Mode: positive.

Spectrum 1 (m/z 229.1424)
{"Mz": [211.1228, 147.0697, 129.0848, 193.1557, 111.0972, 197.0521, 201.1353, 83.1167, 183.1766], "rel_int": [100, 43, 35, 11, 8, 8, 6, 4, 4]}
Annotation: Best ion formula, uncertain: C12H21O4+. This scan alone may not settle the call. Much of the strong signal is not assigned to this ion. tR 647 s.

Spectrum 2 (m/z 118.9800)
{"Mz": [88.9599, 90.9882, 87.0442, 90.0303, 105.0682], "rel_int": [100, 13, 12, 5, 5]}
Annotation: Likely inorganic or metal-containing ion. This scan alone may not settle the call. tR 646 s.

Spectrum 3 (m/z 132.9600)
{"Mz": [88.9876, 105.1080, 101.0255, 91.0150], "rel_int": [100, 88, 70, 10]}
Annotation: Likely inorganic or metal-containing ion. This scan alone may not settle the call. tR 648 s.

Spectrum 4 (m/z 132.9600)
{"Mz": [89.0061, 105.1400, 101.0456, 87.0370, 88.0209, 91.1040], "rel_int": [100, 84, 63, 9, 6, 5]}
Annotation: Likely inorganic or metal-containing ion. This scan alone may not settle the call. tR 647 s.

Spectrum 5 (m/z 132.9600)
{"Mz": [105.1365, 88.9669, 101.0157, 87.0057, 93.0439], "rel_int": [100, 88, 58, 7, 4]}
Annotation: Likely inorganic or metal-containing ion. This scan alone may not settle the call. tR 650 s.

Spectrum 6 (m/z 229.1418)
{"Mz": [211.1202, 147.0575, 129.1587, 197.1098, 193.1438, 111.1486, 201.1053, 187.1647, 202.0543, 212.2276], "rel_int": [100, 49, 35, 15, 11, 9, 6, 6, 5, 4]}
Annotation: Best ion formula, uncertain: C12H21O4+. This scan alone may not settle the call. Much of the strong signal is not assigned to this ion. tR 649 s.

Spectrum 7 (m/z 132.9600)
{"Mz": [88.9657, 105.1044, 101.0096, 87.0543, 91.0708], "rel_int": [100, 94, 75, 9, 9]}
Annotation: Likely inorganic or metal-containing ion. This scan alone may not settle the call. tR 649 s.

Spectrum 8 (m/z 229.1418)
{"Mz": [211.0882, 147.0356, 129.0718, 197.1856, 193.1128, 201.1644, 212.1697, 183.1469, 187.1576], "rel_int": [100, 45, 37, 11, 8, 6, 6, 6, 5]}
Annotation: Best ion formula, uncertain: C12H21O4+. This scan alone may not settle the call. Much of the strong signal is not assigned to this ion. tR 650 s.

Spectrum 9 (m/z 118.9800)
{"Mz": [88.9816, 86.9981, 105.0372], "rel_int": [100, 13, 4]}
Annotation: Likely inorganic or metal-containing ion. This scan alone may not settle the call. tR 647 s.

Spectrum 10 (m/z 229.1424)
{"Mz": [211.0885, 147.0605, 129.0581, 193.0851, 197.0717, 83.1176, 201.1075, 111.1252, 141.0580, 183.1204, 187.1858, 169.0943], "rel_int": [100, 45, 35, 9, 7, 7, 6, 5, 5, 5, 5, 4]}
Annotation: Ion formula C12H21O4+; adduct and structure open. This scan alone may not settle the call. Much of the strong signal is not assigned to this ion. tR 646 s.

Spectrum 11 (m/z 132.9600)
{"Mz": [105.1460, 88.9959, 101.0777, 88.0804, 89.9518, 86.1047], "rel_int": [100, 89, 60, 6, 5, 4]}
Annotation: Likely inorganic or metal-containing ion. This scan alone may not settle the call. tR 650 s.

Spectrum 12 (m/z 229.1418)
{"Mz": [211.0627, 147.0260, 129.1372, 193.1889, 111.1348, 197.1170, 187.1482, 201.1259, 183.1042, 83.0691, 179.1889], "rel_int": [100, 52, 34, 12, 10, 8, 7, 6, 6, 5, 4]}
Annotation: Best ion formula, uncertain: C12H21O4+. This scan alone may not settle the call. Much of the strong signal is not assigned to this ion. tR 651 s.

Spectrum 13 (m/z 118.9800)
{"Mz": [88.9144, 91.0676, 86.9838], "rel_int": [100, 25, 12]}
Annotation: Likely inorganic or metal-containing ion. This scan alone may not settle the call. tR 650 s.

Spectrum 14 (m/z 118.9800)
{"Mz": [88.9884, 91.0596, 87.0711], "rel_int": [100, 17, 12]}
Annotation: Likely inorganic or metal-containing ion. This scan alone may not settle the call. tR 649 s.

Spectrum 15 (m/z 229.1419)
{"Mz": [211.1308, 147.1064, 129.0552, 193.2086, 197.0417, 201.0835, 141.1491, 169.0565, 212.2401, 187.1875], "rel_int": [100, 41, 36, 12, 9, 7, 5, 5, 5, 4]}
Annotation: Best ion formula, uncertain: C12H21O4+. This scan alone may not settle the call. tR 648 s.

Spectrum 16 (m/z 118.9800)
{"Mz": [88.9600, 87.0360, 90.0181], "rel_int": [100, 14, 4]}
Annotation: Likely inorganic or metal-containing ion. This scan alone may not settle the call. tR 648 s.

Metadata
Organism: Homo sapiens
Mass spectrometer: LTQ Orbitrap Velos (Thermo Scientific)
Preparation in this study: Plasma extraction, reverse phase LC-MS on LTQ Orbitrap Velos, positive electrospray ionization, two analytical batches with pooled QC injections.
Sample metadata: material: maternal plasma
Project: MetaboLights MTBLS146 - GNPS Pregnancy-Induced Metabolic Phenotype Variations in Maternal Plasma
